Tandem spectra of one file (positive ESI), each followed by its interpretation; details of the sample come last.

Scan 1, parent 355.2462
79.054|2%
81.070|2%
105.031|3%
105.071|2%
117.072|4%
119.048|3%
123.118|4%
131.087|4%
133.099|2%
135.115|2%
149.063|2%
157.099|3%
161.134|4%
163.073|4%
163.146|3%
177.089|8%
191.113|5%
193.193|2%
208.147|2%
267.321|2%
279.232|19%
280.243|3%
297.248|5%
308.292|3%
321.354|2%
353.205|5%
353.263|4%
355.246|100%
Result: Precursor loses C6H10O5 to 193.193. Low-mass fragments fit 81.070 C6H9+, 79.054 C6H7+. Formula: undetermined. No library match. Observed at 374 s.

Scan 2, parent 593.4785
85.100|4%
89.059|8%
99.080|5% C6H11O+
113.095|5% C7H13O+
133.087|7%
137.132|5% C10H17+
147.117|6% C11H15+
149.132|4% C11H17+
177.111|6%
179.144|3%
243.213|3%
261.223|8%
279.232|100% C18H31O2+
280.234|18%
297.244|39%
298.245|7%
575.469|10%
576.482|4%
584.361|3%
593.475|13% C36H65O6+ (precursor)
Result: Composition C36H65O6+; not identified further. This scan alone may not settle the call. Observed at 374 s.

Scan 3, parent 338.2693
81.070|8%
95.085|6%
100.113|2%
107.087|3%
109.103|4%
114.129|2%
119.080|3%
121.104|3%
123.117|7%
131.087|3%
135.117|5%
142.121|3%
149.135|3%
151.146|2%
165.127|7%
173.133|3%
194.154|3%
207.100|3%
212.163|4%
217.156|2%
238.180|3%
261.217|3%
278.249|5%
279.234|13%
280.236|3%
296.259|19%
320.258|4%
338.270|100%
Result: Composition C20H36NO3+; not identified further. This ion alone may not settle the call. Observed at 375 s.

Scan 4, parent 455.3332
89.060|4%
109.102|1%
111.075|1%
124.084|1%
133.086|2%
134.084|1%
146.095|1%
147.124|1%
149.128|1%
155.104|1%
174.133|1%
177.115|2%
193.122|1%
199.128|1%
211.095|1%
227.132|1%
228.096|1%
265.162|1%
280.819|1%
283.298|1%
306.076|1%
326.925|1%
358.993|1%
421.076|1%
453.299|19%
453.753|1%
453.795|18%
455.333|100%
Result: Low-mass fragments fit 147.124 C5H15N4O+, 133.086 C6H13O3+, 89.060 C4H9O2+. Commonly read as 89.060 (polyethylene glycol unit), though other structures fit. Formula: undetermined. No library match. Observed at 385 s.

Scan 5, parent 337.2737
79.054|5% C6H7+
81.070|11% C6H9+
83.085|13% C6H11+
93.069|3% C7H9+
95.085|13% C7H11+
97.102|5% C7H13+
107.087|4%
109.101|15% C8H13+
121.100|9% C9H13+
123.117|6% C9H15+
124.121|2%
127.122|2%
132.838|2%
137.135|2%
147.114|2%
151.143|2%
152.113|3%
153.106|3%
161.131|4%
163.144|7%
177.167|4%
189.164|5% C14H21+
193.123|3%
245.234|3%
263.231|10%
275.243|4%
296.189|2%
337.275|100% C21H37O3+ (precursor)
Result: Composition C21H37O3+; not identified further. This scan alone may not settle the call. Observed at 409 s.

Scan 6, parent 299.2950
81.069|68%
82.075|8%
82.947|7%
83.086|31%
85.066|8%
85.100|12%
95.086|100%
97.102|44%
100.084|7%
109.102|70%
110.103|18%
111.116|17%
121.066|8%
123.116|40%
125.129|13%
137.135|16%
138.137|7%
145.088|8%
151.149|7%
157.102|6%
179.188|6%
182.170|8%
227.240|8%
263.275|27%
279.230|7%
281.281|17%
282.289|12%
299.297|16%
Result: Composition C19H39O2+; not identified further. This scan alone may not settle the call. Observed at 413 s.

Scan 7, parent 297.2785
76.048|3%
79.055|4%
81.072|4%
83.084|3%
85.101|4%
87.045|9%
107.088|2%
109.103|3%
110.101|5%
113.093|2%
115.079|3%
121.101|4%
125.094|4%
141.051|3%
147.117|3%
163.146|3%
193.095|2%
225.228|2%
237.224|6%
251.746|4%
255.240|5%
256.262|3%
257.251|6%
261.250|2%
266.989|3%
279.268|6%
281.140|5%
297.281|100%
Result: Precursor loses H2O to 279.268. Low-mass fragments fit 85.101 C6H13+. Formula: undetermined. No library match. Observed at 421 s.

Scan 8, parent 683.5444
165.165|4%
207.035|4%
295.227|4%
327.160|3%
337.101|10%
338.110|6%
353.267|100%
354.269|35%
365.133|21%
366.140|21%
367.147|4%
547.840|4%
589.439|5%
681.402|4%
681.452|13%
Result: Best ion formula, uncertain: C38H76NaO8+. This ion alone may not settle the call. Observed at 427 s.

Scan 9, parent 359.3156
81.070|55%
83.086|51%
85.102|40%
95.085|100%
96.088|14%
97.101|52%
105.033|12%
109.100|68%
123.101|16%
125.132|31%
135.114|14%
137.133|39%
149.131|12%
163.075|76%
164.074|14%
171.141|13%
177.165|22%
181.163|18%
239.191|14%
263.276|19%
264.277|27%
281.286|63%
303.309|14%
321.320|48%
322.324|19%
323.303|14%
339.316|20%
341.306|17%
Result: Composition C21H43O4+; not identified further. Observed at 451 s.

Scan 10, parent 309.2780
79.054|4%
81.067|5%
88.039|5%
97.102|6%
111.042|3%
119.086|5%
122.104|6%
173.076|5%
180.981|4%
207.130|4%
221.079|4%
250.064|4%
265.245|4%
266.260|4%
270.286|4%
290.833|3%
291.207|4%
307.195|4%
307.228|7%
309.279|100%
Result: Best ion formula, uncertain: C20H37O2+. This ion alone may not settle the call. Observed at 462 s.

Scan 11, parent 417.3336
95.084|5%
99.113|4%
111.042|4%
115.083|7%
121.100|5% C9H13+
123.078|6%
125.129|7%
127.146|3%
149.133|7%
151.049|7%
151.075|100% C9H11O2+
152.078|8%
163.142|4%
177.092|5%
185.137|5%
191.104|15%
192.112|6%
205.122|8% C13H17O2+
214.167|5%
255.211|25% C19H27+
256.219|11% C19H28+•
273.222|45% C19H29O+
274.223|6%
309.276|48%
310.282|11%
399.326|5% C27H43O2+ (H2O lost)
415.287|5%
415.357|4%
Result: Composition C27H45O3+; not identified further. This scan alone may not settle the call. Observed at 465 s.
Possible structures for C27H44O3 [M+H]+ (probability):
Tigogenin, CC1CCC2(OC1)OC1CC3C4CCC5CC(O)CCC5(C)C4CCC3(C)C1C2C, p=24%
CC1CCC2(OC1)OC1CC3C4CCC5CCC(O)CC5(C)C4CCC3(C)C1C2C, p=12%
CC1CCC2(OC1)OC1CC3C4CCC5CCCCC5(C)C4CC(O)C3(C)C1C2C, p=6%
CC1COC(C2OC3CC4C5CCC6CC(O)CCC6(C)C5CCC4(C)C3C2C)C1, p=5%
other, p=53%

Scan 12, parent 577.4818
83.085|9% C6H11+
95.085|21% C7H11+
111.078|12%
121.103|19%
123.113|11%
125.096|7% C8H13O+
135.116|11% C10H15+
147.111|7%
149.133|12% C11H17+
151.110|7%
161.133|15% C12H17+
163.109|9%
171.104|8%
189.114|10%
195.136|7%
259.210|11%
261.112|8%
265.251|57% C18H33O+
266.256|10%
277.215|94% C18H29O2+
278.218|18%
295.227|100% C18H31O3+
296.228|25%
337.113|11%
541.452|8%
559.477|33%
575.405|23%
575.455|9%
Result: Best ion formula, uncertain: C36H65O5+. This scan alone may not settle the call. Observed at 504 s.

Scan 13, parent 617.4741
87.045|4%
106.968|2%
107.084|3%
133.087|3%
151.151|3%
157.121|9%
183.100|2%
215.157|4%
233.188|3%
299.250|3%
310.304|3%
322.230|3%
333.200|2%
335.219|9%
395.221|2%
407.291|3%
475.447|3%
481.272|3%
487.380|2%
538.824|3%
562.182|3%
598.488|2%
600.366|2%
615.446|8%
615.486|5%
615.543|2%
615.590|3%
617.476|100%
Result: Low-mass fragments fit 87.045 C4H7O2+. Formula: undetermined. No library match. Observed at 505 s.

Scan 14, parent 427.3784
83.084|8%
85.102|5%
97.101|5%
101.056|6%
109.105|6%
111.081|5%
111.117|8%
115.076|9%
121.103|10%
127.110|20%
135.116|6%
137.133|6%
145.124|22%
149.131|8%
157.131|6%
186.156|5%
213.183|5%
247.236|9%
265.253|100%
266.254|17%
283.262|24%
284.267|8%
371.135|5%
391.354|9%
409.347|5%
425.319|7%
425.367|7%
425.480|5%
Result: Low-mass fragments fit 137.133 C10H17+, 135.116 C10H15+, 111.117 C8H15+. Formula candidates: C26H51O4+ 0.39. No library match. Observed at 520 s.

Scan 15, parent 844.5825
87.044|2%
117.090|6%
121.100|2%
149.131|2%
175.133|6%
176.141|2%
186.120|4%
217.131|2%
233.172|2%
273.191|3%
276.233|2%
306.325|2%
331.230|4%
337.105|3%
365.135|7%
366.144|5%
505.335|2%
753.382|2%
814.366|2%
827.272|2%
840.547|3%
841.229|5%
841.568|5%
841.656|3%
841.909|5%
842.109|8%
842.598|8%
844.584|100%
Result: Low-mass fragments fit 121.100 C9H13+, 87.044 C4H7O2+. Formula: undetermined. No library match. Observed at 531 s.

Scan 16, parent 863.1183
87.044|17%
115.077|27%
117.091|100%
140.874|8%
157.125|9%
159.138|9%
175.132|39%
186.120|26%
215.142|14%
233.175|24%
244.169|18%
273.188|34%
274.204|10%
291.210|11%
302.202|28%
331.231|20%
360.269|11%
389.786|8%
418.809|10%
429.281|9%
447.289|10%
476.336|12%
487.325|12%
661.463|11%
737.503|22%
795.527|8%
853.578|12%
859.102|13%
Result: Low-mass fragments fit 159.138 C9H19O2+, 117.091 C6H13O2+, 87.044 C4H7O2+. Formula: undetermined. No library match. Observed at 544 s.

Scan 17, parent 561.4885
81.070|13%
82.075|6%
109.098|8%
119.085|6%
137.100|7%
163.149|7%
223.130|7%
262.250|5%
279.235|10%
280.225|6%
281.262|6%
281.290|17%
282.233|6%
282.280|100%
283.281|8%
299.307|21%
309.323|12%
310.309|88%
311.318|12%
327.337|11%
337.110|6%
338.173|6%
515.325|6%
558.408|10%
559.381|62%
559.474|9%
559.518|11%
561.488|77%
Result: Low-mass fragments fit 163.149 C12H19+, 119.085 C9H11+, 81.070 C6H9+. Formula: undetermined. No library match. Observed at 549 s.

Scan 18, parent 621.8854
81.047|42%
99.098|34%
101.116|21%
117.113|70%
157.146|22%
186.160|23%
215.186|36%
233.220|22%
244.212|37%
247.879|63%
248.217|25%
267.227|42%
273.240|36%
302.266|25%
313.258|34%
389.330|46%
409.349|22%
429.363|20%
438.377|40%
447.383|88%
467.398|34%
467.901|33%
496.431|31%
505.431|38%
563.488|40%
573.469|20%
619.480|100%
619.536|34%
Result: Low-mass fragments fit 117.113 C4H13N4+. Formula: undetermined. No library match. Observed at 574 s.

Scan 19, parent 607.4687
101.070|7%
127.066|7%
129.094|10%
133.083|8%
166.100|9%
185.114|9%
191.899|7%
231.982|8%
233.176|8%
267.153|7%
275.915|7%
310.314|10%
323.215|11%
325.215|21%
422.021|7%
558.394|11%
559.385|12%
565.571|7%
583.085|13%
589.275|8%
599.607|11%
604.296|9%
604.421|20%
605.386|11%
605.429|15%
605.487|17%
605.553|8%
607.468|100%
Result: Best ion formula, uncertain: C38H64NaO4+. This scan alone may not settle the call. Observed at 592 s.

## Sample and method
Organism: Homo sapiens
Acquired on: maXis
Sample: material: feces
Title: Danone fermentation study
Keywords: fecal, fermentation, fermented foods
Repository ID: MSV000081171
